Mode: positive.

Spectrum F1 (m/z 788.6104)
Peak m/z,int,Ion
173.1536,100.0,C10H21O2+
115.1120,65.8,C7H15O+
117.0913,40.0,C6H13O2+
89.0602,19.3,C4H9O2+
101.0965,11.7,C6H13O+
231.1955,11.2,C13H27O3+
133.0860,10.6,C6H13O3+
174.1570,10.3,
447.3466,8.1,
175.1329,7.0,C9H19O3+
663.4647,5.8,
87.0446,5.4,C4H7O2+
115.0756,5.3,C6H11O2+
116.1154,4.7,
97.1016,4.5,C7H13+
233.1747,4.4,C12H25O4+
177.1120,3.1,
99.0807,2.7,
309.2790,2.7,
118.0946,2.7,
85.1017,2.5,
448.3492,2.5,
159.1381,2.4,
788.6192,2.2,C40H86NO13+ precursor
664.4677,2.2,
Best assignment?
[M+NH4]+ of C40H82O13; a weak lead is CCCCCCCCCCCCCCCCOCCOCCOCCOCCOCCOCCOCCOCCOCCOCCOCCOCCO or something close to it. A better scan would help confirm this. Elutes at 346 s.
Chance of each structure for C40H82O13 [M+NH4]+: 0.31 CCCCCCCCCCCCCCCCOCCOCCOCCOCCOCCOCCOCCOCCOCCOCCOCCOCCO | 0.04 CCCCCCCCC(CCCCCC)COCCOCCOCCOCCOCCOCCOCCOCCOCCOCCOCCOCCO | 0.03 CCCCCCCCCCCCC(CC)COCCOCCOCCOCCOCCOCCOCCOCCOCCOCCOCCOCCO | 0.62 none of these

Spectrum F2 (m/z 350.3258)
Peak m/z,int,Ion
151.0965,100.0,C6H15O4+
89.0602,91.9,
85.1017,26.1,C6H13+
133.0860,24.5,
333.3000,14.0,C19H41O4+ loss of NH3
152.0998,7.4,
335.2940,6.1,
107.0707,5.8,C4H11O3+
90.0636,5.1,
95.0860,5.1,C7H11+
81.0705,4.7,C6H9+
109.1015,4.3,C8H13+
334.3033,4.2,
83.0862,2.6,
99.1172,2.3,
123.1171,2.2,
97.1017,2.2,
113.1329,2.2,
Which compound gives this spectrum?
[M+NH4]+ of C19H40O4; a weak lead is 2-[2-(2-tridecoxyethoxy)ethoxy]ethanol, CCCCCCCCCCCCCOCCOCCOCCO or something close to it. Class: Organooxygen compounds. Elutes at 337 s.
Chance of each structure for C19H40O4 [M+NH4]+: 0.56 2-[2-(2-tridecoxyethoxy)ethoxy]ethanol, CCCCCCCCCCCCCOCCOCCOCCO | 0.07 2-[2-[2-(11-methyldodecoxy)ethoxy]ethoxy]ethanol, CC(C)CCCCCCCCCCOCCOCCOCCO | 0.37 none of these

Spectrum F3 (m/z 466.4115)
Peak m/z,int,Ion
89.0602,100.0,
133.0860,60.6,
239.1487,32.6,C10H23O6+
449.3836,18.5,C25H53O6+ loss of NH3
85.1018,14.9,C6H13+
177.1122,12.1,
450.3861,6.0,
427.2087,5.8,
97.1016,5.1,C7H13+
151.0986,4.6,
134.0910,4.0,
90.0636,3.7,
195.1258,3.7,
240.1562,3.5,
85.0767,3.3,
180.9896,3.1,
107.0719,2.9,
87.0447,2.9,
447.3479,2.9,
341.2662,2.8,
83.0869,2.7,
111.1185,2.0,
What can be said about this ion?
[M+NH4]+ of C25H52O6; a weak lead is CCCCCCCCCCCCCCCOCCOCCOCCOCCOCCO or something close to it. Class: Organooxygen compounds. Elutes at 353 s.
Chance of each structure for C25H52O6 [M+NH4]+: 0.54 CCCCCCCCCCCCCCCOCCOCCOCCOCCOCCO | 0.46 none of these

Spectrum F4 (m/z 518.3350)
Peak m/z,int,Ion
89.0602,100.0,C4H9O2+
421.3523,75.7,C23H49O6+ loss of H3NO3S
133.0860,61.9,C6H13O3+
283.2629,30.9,C18H35O2+
239.1487,27.9,C10H23O6+
422.3556,26.0,
85.1018,17.0,C6H13+
177.1121,13.5,C8H17O4+
271.2631,6.5,C17H35O2+
87.0446,5.3,C4H7O2+
134.0893,4.7,
151.0967,4.3,C6H15O4+
90.0637,4.2,
97.1017,3.8,
195.1222,3.7,
83.0860,3.7,
240.1519,3.6,
95.0859,3.4,
117.0913,3.3,
315.2885,3.3,
423.3607,2.6,
447.3456,2.5,
107.0706,2.4,
81.0705,2.2,
109.1013,2.1,
438.3773,2.1,
Best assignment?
[M+NH4]+ of C23H48O9S; a weak lead is CCCCCCCCCCCCCOCCOCCOCCOCCOCCOS(=O)(=O)O or something close to it. Class: Organic sulfuric acids and derivatives. Elutes at 345 s.
Chance of each structure for C23H48O9S [M+NH4]+: 0.69 CCCCCCCCCCCCCOCCOCCOCCOCCOCCOS(=O)(=O)O | 0.31 none of these

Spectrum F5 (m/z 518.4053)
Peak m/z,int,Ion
227.1277,100.0,C12H19O4+
313.2733,68.1,C19H37O3+
245.1382,63.7,C12H21O5+
483.3680,58.6,C28H51O6+ loss of H2O + NH3
189.1120,47.9,C9H17O4+
125.0963,45.9,
97.1016,32.1,C7H13+
484.3716,21.2,
314.2771,17.1,
228.1310,15.9,
95.0860,13.0,C7H11+
83.0861,12.9,C6H11+
171.1015,11.5,C9H15O3+
81.0705,11.1,C6H9+
246.1416,10.4,
109.1015,9.7,C8H13+
89.0603,9.2,
107.0859,8.9,C8H11+
85.1017,7.3,C6H13+
133.0861,5.8,
126.1012,5.5,
190.1184,5.0,
153.0931,4.8,
135.0806,4.8,
111.0807,4.7,C7H11O+
239.2407,4.4,
123.1186,4.3,
421.3511,4.0,
Which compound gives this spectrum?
Tentative composition C28H56NO7+. Elutes at 351 s.

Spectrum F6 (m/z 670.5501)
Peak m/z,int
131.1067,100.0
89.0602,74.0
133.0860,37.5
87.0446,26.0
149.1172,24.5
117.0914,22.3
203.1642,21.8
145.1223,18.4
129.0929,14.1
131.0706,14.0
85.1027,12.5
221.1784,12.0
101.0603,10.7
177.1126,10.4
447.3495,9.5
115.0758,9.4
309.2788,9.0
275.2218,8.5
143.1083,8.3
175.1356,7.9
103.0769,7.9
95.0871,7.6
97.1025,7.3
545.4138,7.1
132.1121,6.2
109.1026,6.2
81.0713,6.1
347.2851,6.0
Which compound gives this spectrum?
Fragments with one fitting formula: 149.1172 C7H17O3+, 145.1223 C8H17O2+, 133.0860 C6H13O3+, 131.1067 C7H15O2+, 131.0706 C6H11O3+, 117.0914 C6H13O2+, 115.0758 C6H11O2+, 101.0603 C5H9O2+, 89.0602 C4H9O2+, 87.0446 C4H7O2+. Often a marker: 133.0860 (polyethylene glycol unit), 89.0602 (polyethylene glycol unit); isomers are possible. Elutes at 354 s.

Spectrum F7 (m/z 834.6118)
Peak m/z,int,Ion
89.0602,100.0,C4H9O2+
133.0860,57.6,C6H13O3+
87.0446,19.8,C4H7O2+
177.1121,17.4,C8H17O4+
309.2784,13.5,C20H37O2+
283.2628,13.3,C18H35O2+
85.1017,13.1,C6H13+
117.0913,10.7,C6H13O2+
311.2945,6.9,C20H39O2+
131.0704,5.5,C6H11O3+
134.0895,4.5,
184.0730,4.0,
221.1377,3.6,
90.0635,3.5,
447.3472,3.3,
97.1017,3.3,
310.2819,3.0,
175.0969,2.9,
83.0861,2.8,
183.2108,2.7,
95.0860,2.7,
271.2632,2.6,
284.2675,2.5,
81.0704,2.4,
109.1013,2.2,
Which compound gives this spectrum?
[M+NH4]+ of C41H84O15; a weak lead is CCCCCCCCCCCCCOCCOCCOCCOCCOCCOCCOCCOCCOCCOCCOCCOCCOCCOCCO or something close to it. Class: Organooxygen compounds. Elutes at 337 s.
Chance of each structure for C41H84O15 [M+NH4]+: 0.37 CCCCCCCCCCCCCOCCOCCOCCOCCOCCOCCOCCOCCOCCOCCOCCOCCOCCOCCO | 0.05 CC(C)CCCCCCCCCCOCCOCCOCCOCCOCCOCCOCCOCCOCCOCCOCCOCCOCCOCCO | 0.58 none of these

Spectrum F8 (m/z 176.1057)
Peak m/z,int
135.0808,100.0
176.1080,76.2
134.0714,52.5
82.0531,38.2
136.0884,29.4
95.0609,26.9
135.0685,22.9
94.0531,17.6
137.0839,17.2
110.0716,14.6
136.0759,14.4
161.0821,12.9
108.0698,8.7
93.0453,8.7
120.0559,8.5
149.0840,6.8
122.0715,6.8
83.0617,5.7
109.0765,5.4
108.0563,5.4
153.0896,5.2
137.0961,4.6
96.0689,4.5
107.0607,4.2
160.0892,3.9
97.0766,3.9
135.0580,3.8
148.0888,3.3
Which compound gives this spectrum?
Fragments with one fitting formula: 136.0759 C8H10NO+, 134.0714 C7H8N3+, 122.0715 C6H8N3+, 120.0559 C6H6N3+, 109.0765 C6H9N2+. Elutes at 354 s.

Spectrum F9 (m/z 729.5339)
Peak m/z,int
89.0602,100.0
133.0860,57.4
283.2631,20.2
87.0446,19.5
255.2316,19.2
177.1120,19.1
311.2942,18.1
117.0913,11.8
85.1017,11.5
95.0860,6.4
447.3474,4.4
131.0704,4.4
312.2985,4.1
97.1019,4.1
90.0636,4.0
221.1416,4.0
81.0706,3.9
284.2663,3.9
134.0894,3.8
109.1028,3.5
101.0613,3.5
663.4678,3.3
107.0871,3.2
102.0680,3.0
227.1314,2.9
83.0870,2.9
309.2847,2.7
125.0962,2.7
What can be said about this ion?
Fragments with one fitting formula: 133.0860 C6H13O3+, 117.0913 C6H13O2+, 95.0860 C7H11+, 89.0602 C4H9O2+, 87.0446 C4H7O2+, 85.1017 C6H13+. Often a marker: 133.0860 (polyethylene glycol unit), 89.0602 (polyethylene glycol unit); isomers are possible. Elutes at 337 s.

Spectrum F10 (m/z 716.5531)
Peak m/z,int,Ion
89.0603,100.0,C4H9O2+
133.0860,58.0,C6H13O3+
177.1121,20.1,C8H17O4+
85.1018,15.7,C6H13+
87.0446,12.7,C4H7O2+
117.0913,11.0,C6H13O2+
97.1016,5.7,C7H13+
90.0635,5.1,
285.2790,4.8,C18H37O2+
619.4385,4.7,
83.0861,4.5,C6H11+
134.0892,4.0,
221.1382,3.6,
699.5254,3.5,
131.0705,3.5,
716.5554,3.4,C36H78NO12+ precursor
329.3046,3.3,
111.1172,3.1,
447.3468,2.8,
309.2781,2.7,
101.0603,2.7,
161.1174,2.4,
175.0972,2.2,
178.1156,2.2,
107.0709,2.1,
283.2639,2.1,
Annotation?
Ion C36H78NO12+, likely [M+NH4]+ of C36H74O12; structure open. Class: Organooxygen compounds. Elutes at 346 s.
Chance of each structure for C36H74O12 [M+NH4]+: 0.46 CCCCCCCCCCCCCCOCCOCCOCCOCCOCCOCCOCCOCCOCCOCCOCCO | 0.54 none of these

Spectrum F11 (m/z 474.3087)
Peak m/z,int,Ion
89.0602,100.0,C4H9O2+
377.3259,96.6,C21H45O5+ loss of H3NO3S
195.1227,49.3,C8H19O5+
133.0860,47.0,C6H13O3+
378.3290,29.3,
331.1931,25.1,
85.1017,16.0,C6H13+
177.1123,12.3,C8H17O4+
313.2736,11.4,C19H37O3+
151.0985,7.3,
107.0706,6.8,C4H11O3+
109.1016,6.3,C8H13+
95.0861,5.9,C7H11+
441.3208,5.8,
81.0704,5.4,C6H9+
90.0645,5.2,
97.1026,4.7,
271.2625,4.5,C17H35O2+
83.0862,4.5,C6H11+
196.1261,4.3,
332.1962,4.3,
121.1027,4.0,
107.0871,3.9,
111.1185,3.9,
93.0714,3.5,
134.0908,3.4,
125.0979,3.0,
447.3568,3.0,
What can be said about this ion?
[M+NH4]+ of C21H44O8S; a weak lead is CCCCCCCCCCCCCOCCOCCOCCOCCOS(=O)(=O)O or something close to it. Class: Organic sulfuric acids and derivatives. Elutes at 344 s.
Chance of each structure for C21H44O8S [M+NH4]+: 0.60 CCCCCCCCCCCCCOCCOCCOCCOCCOS(=O)(=O)O | 0.40 none of these

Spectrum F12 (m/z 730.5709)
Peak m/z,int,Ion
89.0602,100.0,C4H9O2+
173.1536,78.4,C10H21O2+
133.0860,62.6,C6H13O3+
115.1120,49.2,C7H15O+
117.0913,42.6,C6H13O2+
309.2784,37.7,C20H37O2+
87.0446,30.5,C4H7O2+
283.2632,28.4,C18H35O2+
177.1123,23.1,C8H17O4+
311.2943,14.4,C20H39O2+
85.1018,11.9,C6H13+
447.3457,9.6,
101.0601,9.6,C5H9O2+
97.1017,9.1,C7H13+
81.0706,8.9,C6H9+
101.0965,8.9,C6H13O+
175.1331,8.6,C9H19O3+
95.0861,8.4,C7H11+
310.2816,8.0,
115.0758,7.9,C6H11O2+
231.1961,7.7,C13H27O3+
83.0861,7.7,C6H11+
109.1016,7.5,C8H13+
131.0706,6.9,C6H11O3+
103.0394,6.6,C4H7O3+
99.0819,6.2,
174.1594,6.1,
284.2661,5.7,
Annotation?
Ion C37H80NO12+, likely [M+NH4]+ of C37H76O12; structure open. A better scan would help confirm this. Elutes at 342 s.
Chance of each structure for C37H76O12 [M+NH4]+: 0.30 CCCCCCCCCCCCCCCOCCOCCOCCOCCOCCOCCOCCOCCOCCOCCOCCO | 0.70 none of these

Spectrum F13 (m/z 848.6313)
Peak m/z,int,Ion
89.0602,100.0,C4H9O2+
133.0860,52.7,C6H13O3+
177.1121,17.1,C8H17O4+
87.0446,16.2,C4H7O2+
85.1017,16.1,C6H13+
117.0913,12.2,C6H13O2+
97.1017,4.7,C7H13+
131.0703,4.6,C6H11O3+
90.0635,4.1,
285.2786,3.9,
134.0893,3.7,
83.0860,3.5,
221.1382,3.4,
175.0967,3.2,
111.1172,3.0,
329.3056,2.8,
161.1172,2.7,
447.3453,2.6,
848.6345,2.5,C42H90NO15+ precursor
107.0706,2.4,
Identity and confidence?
Ion C42H90NO15+, likely [M+NH4]+ of C42H86O15; structure open. Class: Organooxygen compounds. Elutes at 343 s.
Chance of each structure for C42H86O15 [M+NH4]+: 0.47 CCCCCCCCCCCCCCOCCOCCOCCOCCOCCOCCOCCOCCOCCOCCOCCOCCOCCOCCO | 0.53 none of these

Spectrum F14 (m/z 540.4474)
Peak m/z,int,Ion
89.0602,100.0,
133.0860,57.8,
177.1121,16.0,
85.1017,15.2,C6H13+
327.2011,10.0,C14H31O8+
523.4206,9.9,C28H59O8+ loss of NH3
117.0913,5.5,C6H13O2+
87.0446,5.1,C4H7O2+
97.1016,5.1,C7H13+
285.2788,4.9,C18H37O2+
524.4251,4.6,
90.0634,4.5,
83.0861,3.8,
283.2625,3.8,
134.0894,3.5,
329.3043,3.4,
283.1752,3.1,
101.0602,3.1,
111.1170,2.7,
221.1379,2.5,
239.1485,2.5,
447.3457,2.5,
99.1172,2.3,
107.0706,2.0,
328.2047,2.0,
What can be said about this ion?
[M+NH4]+ of C28H58O8; a weak lead is CCCCCCCCCCCCCCOCCOCCOCCOCCOCCOCCOCCO or something close to it. Class: Organooxygen compounds. Elutes at 348 s.
Chance of each structure for C28H58O8 [M+NH4]+: 0.53 CCCCCCCCCCCCCCOCCOCCOCCOCCOCCOCCOCCO | 0.47 none of these

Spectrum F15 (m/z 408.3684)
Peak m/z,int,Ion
89.0602,100.0,
195.1227,44.8,C8H19O5+
133.0860,44.7,
391.3416,32.6,C22H47O5+ loss of NH3
85.1017,16.2,C6H13+
392.3451,11.2,
177.1121,10.0,
107.0706,6.9,C4H11O3+
151.0965,6.8,C6H15O4+
196.1262,5.1,
90.0635,4.4,
97.1017,3.2,
134.0894,2.9,
83.0860,2.6,
257.0439,2.1,
285.2785,2.1,
Identity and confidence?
[M+NH4]+ of C22H46O5; a weak lead is 2-[2-[2-(2-tetradecoxyethoxy)ethoxy]ethoxy]ethanol, CCCCCCCCCCCCCCOCCOCCOCCOCCO or something close to it. Class: Organooxygen compounds. Elutes at 347 s.
Chance of each structure for C22H46O5 [M+NH4]+: 0.69 2-[2-[2-(2-tetradecoxyethoxy)ethoxy]ethoxy]ethanol, CCCCCCCCCCCCCCOCCOCCOCCOCCO | 0.31 none of these

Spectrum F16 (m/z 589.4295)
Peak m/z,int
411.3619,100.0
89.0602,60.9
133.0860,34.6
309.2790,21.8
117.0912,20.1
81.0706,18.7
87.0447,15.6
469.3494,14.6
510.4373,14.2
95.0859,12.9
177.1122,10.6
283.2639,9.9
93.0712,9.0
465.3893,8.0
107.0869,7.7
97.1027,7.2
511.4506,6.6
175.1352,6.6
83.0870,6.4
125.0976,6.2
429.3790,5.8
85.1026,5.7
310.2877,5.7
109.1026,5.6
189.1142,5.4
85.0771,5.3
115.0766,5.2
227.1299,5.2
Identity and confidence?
Fragments with one fitting formula: 133.0860 C6H13O3+, 117.0912 C6H13O2+, 95.0859 C7H11+, 89.0602 C4H9O2+, 87.0447 C4H7O2+, 81.0706 C6H9+. Often a marker: 133.0860 (polyethylene glycol unit), 89.0602 (polyethylene glycol unit); isomers are possible. Elutes at 347 s.

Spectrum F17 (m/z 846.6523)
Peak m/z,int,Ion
173.1536,100.0,C10H21O2+
115.1120,65.9,C7H15O+
117.0912,40.6,C6H13O2+
101.0965,11.3,C6H13O+
174.1570,10.9,
231.1954,10.7,C13H27O3+
175.1328,7.7,C9H19O3+
447.3459,6.8,C28H47O4+
89.0602,6.4,C4H9O2+
115.0757,5.0,C6H11O2+
116.1154,4.8,
97.1016,4.5,C7H13+
233.1748,4.0,C12H25O4+
87.0446,3.6,
133.0860,3.5,
99.0808,3.4,
751.5163,3.2,
159.1377,2.7,
118.0947,2.4,
232.1984,2.0,
What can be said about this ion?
Ion C43H92NO14+, likely [M+NH4]+ of C43H88O14; structure open. Class: Organooxygen compounds. Elutes at 350 s.
Chance of each structure for C43H88O14 [M+NH4]+: 0.17 CCCCOCC(C)OCC(C)OCC(C)OCC(C)OCC(C)OCC(C)OCC(C)OCC(C)OCC(C)OCC(C)OCC(C)OCC(C)OCC(C)O (in silico) | 0.09 CCCCOC(C)COC(C)COC(C)COC(C)COC(C)COC(C)COC(C)COC(C)COC(C)COC(C)COC(C)COC(C)COC(C)CO | 0.74 none of these

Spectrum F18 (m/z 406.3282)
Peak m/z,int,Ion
406.3289,100.0,C23H45NNaO3+ precursor
360.3236,78.1,C22H43NNaO+ loss of CH2O2
326.2746,72.0,
89.0602,35.0,
325.2709,32.9,C18H38NaO3+ loss of C5H7N
283.2632,27.1,C18H35O2+
361.3267,23.9,
195.1226,14.5,
327.2771,12.6,
133.0860,12.5,
391.3479,7.8,
85.1026,7.3,
151.0993,6.9,
81.0713,6.3,
360.2828,3.8,
284.2691,3.7,
189.1135,3.4,
83.0868,3.2,
97.1026,3.0,
367.1928,3.0,
95.0868,2.8,
109.1024,2.8,
121.1027,2.6,
111.0820,2.3,
363.3158,2.3,
177.1142,2.3,
85.0775,2.2,
123.1182,2.1,
What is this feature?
Ion C23H45NNaO3+, likely [M+Na]+ of C23H45NO3; structure open. Another ion of the same compound would help confirm this. Elutes at 352 s.

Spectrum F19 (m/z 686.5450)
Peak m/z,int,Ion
89.0602,100.0,C4H9O2+
133.0860,58.4,C6H13O3+
177.1121,20.8,C8H17O4+
85.1017,16.0,C6H13+
87.0446,11.9,C4H7O2+
117.0913,11.4,C6H13O2+
97.1015,5.9,C7H13+
117.0551,4.6,C5H9O3+
131.0706,4.4,C6H11O3+
83.0870,4.2,
309.2840,4.2,
447.3557,4.0,
90.0645,3.9,
669.5148,3.7,
686.5529,3.6,
221.1385,3.5,
134.0895,3.3,
299.2992,3.1,
111.1184,2.7,
459.2877,2.7,
85.0775,2.6,
283.1797,2.5,
81.0713,2.5,
343.3264,2.4,
99.1183,2.1,
175.0987,2.1,
115.0771,2.0,
101.0613,2.0,
Best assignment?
[M+NH4]+ of C35H72O11; a weak lead is CCCCCCCCCCCCCCCOCCOCCOCCOCCOCCOCCOCCOCCOCCOCCO or something close to it. Class: Organooxygen compounds. Elutes at 352 s.
Chance of each structure for C35H72O11 [M+NH4]+: 0.62 CCCCCCCCCCCCCCCOCCOCCOCCOCCOCCOCCOCCOCCOCCOCCO | 0.38 none of these

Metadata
Listed for the study as a whole: Homo sapiens, environmental samples
Acquired on: Orbitrap (Q-Exactive)
Study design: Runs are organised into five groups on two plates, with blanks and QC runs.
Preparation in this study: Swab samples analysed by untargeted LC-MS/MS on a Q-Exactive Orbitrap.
Sample: material: swab
Repository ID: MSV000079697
